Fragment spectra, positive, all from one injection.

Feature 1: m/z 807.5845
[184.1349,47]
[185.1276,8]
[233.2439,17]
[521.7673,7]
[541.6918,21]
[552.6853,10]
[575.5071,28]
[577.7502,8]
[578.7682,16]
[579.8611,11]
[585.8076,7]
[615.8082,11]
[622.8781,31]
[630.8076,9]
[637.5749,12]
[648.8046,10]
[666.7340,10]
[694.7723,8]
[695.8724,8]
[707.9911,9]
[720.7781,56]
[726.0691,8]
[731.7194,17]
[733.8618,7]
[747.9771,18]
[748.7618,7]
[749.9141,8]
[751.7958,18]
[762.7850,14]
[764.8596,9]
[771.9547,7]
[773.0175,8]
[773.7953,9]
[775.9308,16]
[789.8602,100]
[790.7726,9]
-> Ion formula probably C42H84N2O10P+. A better scan would help confirm this. Some main peaks are unassigned, so the spectrum may be mixed. Retention time: 51.0 min.

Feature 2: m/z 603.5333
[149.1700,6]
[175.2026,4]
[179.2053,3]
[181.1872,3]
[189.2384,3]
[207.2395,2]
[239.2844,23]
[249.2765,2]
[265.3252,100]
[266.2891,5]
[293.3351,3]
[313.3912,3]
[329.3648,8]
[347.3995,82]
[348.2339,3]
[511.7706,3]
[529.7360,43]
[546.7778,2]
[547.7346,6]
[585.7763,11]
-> The ion is C39H71O4+. A better scan would help confirm this. Retention time: 51.0 min.

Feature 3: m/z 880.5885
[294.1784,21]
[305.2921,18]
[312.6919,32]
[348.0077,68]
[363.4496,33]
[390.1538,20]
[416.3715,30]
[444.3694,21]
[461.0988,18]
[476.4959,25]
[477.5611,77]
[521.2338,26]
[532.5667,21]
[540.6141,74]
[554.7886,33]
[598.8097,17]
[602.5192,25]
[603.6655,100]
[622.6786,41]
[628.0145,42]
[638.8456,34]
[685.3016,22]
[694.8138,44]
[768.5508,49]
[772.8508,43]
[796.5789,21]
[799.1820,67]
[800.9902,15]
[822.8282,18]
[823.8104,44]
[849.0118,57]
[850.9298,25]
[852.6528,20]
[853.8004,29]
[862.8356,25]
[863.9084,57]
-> Ion formula probably C45H87NO13P+. Some main peaks are unassigned, so the spectrum may be mixed. Retention time: 51.0 min.

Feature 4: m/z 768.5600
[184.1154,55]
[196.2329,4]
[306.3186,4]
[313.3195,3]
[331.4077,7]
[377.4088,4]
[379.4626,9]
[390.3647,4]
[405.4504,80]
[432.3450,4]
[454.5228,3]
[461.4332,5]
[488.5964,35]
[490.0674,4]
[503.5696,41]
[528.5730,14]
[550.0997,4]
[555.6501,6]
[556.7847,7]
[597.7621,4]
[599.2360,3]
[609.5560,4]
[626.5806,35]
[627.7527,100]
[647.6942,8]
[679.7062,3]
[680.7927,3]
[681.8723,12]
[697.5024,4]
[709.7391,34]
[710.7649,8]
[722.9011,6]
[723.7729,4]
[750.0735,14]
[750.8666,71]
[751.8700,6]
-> Ion formula probably C43H78NO10+. Some main peaks are unassigned, so the spectrum may be mixed. Retention time: 51.0 min.

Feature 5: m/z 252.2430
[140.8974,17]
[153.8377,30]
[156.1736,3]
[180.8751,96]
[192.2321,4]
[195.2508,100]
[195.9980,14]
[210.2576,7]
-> The ion is C15H30N3+. A better scan would help confirm this. Some main peaks are unassigned, so the spectrum may be mixed. Retention time: 51.1 min.

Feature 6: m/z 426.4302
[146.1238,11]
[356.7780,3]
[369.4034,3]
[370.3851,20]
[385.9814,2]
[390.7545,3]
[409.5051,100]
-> The ion is C27H56NO2+. A better scan would help confirm this. Some main peaks are unassigned, so the spectrum may be mixed. Retention time: 51.2 min.

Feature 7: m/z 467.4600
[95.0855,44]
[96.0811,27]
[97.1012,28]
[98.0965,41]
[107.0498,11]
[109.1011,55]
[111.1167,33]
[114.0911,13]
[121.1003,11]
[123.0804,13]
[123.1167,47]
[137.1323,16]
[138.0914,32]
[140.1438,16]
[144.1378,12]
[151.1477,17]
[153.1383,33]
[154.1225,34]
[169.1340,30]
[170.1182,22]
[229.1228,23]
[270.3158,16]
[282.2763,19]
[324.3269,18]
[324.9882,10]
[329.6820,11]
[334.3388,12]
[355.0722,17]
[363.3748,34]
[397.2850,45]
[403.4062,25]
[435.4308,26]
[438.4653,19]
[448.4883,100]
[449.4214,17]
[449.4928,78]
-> Low-mass fragments fit 170.1182 C9H16NO2+, 169.1340 C9H17N2O+, 153.1383 C9H17N2+, 151.1477 C11H19+, 140.1438 C9H18N+, 137.1323 C10H17+, 123.1167 C9H15+, 111.1167 C8H15+, 109.1011 C8H13+, 107.0498 C7H7O+, 98.0965 C6H12N+, 97.1012 C7H13+, 96.0811 C6H10N+, 95.0855 C7H11+. Retention time: 51.4 min.

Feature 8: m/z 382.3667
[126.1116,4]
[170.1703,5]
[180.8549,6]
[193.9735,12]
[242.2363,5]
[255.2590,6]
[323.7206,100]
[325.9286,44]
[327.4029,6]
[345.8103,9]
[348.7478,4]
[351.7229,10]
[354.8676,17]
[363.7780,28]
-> Ion formula probably C24H48NO2+. A better scan would help confirm this. Some main peaks are unassigned, so the spectrum may be mixed. Retention time: 51.7 min.

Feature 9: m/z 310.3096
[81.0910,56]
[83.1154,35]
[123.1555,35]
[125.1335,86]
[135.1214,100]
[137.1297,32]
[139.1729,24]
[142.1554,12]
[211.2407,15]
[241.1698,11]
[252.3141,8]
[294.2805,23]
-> Ion formula probably C20H40NO+. Some main peaks are unassigned, so the spectrum may be mixed. Retention time: 51.7 min.

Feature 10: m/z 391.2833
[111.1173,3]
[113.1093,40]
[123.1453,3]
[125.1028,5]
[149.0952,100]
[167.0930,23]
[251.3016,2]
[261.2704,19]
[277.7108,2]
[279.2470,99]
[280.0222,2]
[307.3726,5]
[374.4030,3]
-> Ion formula probably C24H39O4+. Some main peaks are unassigned, so the spectrum may be mixed. Retention time: 52.8 min.

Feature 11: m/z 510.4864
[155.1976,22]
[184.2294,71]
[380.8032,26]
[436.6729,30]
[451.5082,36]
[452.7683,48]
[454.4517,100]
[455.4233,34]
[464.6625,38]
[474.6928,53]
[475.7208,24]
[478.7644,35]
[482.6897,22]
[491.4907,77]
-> Ion formula probably C32H64NO3+. A better scan would help confirm this. Retention time: 53.2 min.

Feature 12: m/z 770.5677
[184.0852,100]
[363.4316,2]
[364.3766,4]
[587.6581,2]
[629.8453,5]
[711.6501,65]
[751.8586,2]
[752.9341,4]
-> Ion formula probably C43H81NO8P+. Likely class: Glycerophospholipids. Retention time: 53.5 min.

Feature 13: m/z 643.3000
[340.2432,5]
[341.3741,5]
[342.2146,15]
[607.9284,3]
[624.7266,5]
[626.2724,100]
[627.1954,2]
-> Mass differences fit NH3 to 626.2724. Ranked ion formulas (unconfirmed): C25H47N4O15+ (score 0.17, explains 59%). Retention time: 53.9 min.

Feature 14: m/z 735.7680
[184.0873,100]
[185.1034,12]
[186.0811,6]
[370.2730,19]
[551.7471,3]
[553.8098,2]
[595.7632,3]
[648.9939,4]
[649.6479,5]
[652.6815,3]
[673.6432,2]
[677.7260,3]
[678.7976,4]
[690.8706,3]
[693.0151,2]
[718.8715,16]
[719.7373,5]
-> Ranked ion formulas (unconfirmed): C48H99N2O2+ (score 0.24, explains 40%). Retention time: 54.9 min.

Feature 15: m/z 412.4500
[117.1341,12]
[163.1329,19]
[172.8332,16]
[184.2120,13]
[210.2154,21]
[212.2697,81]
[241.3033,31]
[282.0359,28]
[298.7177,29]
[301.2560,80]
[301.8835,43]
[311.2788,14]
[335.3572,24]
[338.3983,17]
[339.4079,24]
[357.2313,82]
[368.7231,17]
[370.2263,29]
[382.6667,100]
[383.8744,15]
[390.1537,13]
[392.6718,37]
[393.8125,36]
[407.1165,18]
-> The ion is C27H58NO+. A better scan would help confirm this. Some main peaks are unassigned, so the spectrum may be mixed. Retention time: 54.9 min.

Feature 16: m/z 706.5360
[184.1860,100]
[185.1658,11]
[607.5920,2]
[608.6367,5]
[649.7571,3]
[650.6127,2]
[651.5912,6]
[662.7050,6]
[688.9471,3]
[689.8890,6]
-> Ion formula probably C38H77NO8P+. Some main peaks are unassigned, so the spectrum may be mixed. Retention time: 55.0 min.

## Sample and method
Sample origin: Homo sapiens
Mass spectrometer: LTQ Orbitrap Velos
Time: 12 h
Method: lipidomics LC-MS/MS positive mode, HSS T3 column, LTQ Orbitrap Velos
Material: primary human airway epithelial cells
Treatment: mock infection
Project: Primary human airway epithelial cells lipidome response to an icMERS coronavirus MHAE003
